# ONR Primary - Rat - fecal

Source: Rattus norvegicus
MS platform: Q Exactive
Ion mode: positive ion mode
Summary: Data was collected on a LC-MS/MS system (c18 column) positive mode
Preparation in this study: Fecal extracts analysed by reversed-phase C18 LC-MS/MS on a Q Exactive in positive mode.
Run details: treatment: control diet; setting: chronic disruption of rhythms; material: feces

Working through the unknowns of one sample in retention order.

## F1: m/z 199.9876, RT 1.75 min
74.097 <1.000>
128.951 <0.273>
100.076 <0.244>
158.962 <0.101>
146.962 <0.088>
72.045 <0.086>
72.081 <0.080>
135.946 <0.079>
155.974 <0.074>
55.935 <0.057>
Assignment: Likely inorganic or metal-containing ion.

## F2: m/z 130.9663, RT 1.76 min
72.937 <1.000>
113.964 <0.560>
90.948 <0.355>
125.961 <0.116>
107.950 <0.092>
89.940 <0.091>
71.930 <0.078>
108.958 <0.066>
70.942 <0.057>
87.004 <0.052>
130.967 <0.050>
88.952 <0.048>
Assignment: Likely inorganic or metal-containing ion.

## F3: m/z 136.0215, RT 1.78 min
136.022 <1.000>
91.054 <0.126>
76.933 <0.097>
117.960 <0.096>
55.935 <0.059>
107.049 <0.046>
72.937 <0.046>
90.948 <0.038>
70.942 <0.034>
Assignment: Likely inorganic or metal-containing ion.

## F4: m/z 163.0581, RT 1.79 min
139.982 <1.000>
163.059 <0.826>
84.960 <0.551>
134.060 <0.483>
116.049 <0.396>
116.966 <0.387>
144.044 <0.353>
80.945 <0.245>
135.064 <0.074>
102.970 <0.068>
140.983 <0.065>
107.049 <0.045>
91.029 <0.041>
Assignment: Ion formula C9H8NO2+; adduct and structure open. The selected precursor is its M+1 isotope peak.

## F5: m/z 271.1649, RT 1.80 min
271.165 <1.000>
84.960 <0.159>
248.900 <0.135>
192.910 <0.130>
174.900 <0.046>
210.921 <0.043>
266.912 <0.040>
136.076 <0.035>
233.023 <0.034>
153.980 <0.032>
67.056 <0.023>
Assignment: Likely inorganic or metal-containing ion.

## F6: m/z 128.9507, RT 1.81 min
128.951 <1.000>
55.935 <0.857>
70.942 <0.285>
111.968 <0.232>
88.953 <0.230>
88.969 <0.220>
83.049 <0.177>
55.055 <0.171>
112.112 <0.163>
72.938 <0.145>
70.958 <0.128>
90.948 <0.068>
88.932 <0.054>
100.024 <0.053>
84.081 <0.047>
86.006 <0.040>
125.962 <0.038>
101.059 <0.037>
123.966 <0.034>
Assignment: Likely inorganic or metal-containing ion.

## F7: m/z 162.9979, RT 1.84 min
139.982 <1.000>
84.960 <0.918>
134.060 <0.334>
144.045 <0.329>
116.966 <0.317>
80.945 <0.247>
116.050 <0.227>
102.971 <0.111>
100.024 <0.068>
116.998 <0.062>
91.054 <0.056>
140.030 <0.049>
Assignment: Likely inorganic or metal-containing ion.

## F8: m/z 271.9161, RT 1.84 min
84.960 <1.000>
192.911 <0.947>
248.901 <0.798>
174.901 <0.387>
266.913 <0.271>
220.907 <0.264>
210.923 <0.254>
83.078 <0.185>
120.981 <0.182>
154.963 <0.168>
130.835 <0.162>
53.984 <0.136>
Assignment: Likely inorganic or metal-containing ion.

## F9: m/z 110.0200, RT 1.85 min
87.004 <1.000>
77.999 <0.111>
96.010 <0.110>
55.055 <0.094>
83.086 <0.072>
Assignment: Reads as magnesium adduct ion (MgC2H4N3O+). A better scan would help confirm this.

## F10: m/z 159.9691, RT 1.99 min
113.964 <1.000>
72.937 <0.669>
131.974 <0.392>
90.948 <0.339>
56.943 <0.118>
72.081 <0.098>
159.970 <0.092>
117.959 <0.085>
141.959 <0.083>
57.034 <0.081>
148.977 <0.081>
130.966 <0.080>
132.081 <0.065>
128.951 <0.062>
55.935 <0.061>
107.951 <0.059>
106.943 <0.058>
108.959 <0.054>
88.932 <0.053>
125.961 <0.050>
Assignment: Likely inorganic or metal-containing ion.

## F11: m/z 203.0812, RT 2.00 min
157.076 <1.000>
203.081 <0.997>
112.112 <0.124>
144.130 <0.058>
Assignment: Likely formula C11H10N2O2 ([M+H]+, ion C11H11N2O2+).
Peak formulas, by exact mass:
- 157.076 = C10H9N2+ loss of CH2O2
- 203.081 = precursor
Candidates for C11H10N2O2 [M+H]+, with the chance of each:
- 2-(3-phenylpyrazol-1-yl)acetic acid, O=C(O)Cn1ccc(-c2ccccc2)n1, p=12%
- other, p=88%

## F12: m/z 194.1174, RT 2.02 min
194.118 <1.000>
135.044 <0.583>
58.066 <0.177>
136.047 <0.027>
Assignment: Tentatively (4-carboxyphenyl)methyl-trimethylazanium, C[N+](C)(C)Cc1ccc(C(=O)O)cc1 or a related isomer (C11H16NO2, [M]+).
Peak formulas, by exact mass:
- 58.066 = C3H8N+
- 135.044 = C8H7O2+ loss of C3H9N
- 194.118 = precursor
Candidates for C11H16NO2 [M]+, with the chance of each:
- (4-carboxyphenyl)methyl-trimethylazanium, C[N+](C)(C)Cc1ccc(C(=O)O)cc1, p=48%
- (3-carboxyphenyl)methyl-trimethylazanium, C[N+](C)(C)Cc1cccc(C(=O)O)c1, p=6%
- other, p=46%

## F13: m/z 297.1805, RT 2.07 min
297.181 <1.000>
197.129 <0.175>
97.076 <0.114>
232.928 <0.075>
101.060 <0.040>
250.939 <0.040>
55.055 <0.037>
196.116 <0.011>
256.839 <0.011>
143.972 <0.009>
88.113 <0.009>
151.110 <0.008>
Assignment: Ion formula probably C15H25N2O4+.
Peak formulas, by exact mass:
- 55.055 = C4H7+
- 88.113 = C5H14N+
- 97.076 = C5H9N2+
- 101.060 = C5H9O2+
- 197.129 = C10H17N2O2+
- 297.181 = precursor

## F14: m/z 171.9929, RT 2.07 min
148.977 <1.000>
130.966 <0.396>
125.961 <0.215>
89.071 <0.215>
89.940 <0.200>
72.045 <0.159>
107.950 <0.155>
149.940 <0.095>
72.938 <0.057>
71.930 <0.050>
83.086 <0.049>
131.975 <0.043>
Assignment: Likely inorganic or metal-containing ion.

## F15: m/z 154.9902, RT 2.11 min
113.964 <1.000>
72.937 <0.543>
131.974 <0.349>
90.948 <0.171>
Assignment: Likely inorganic or metal-containing ion.
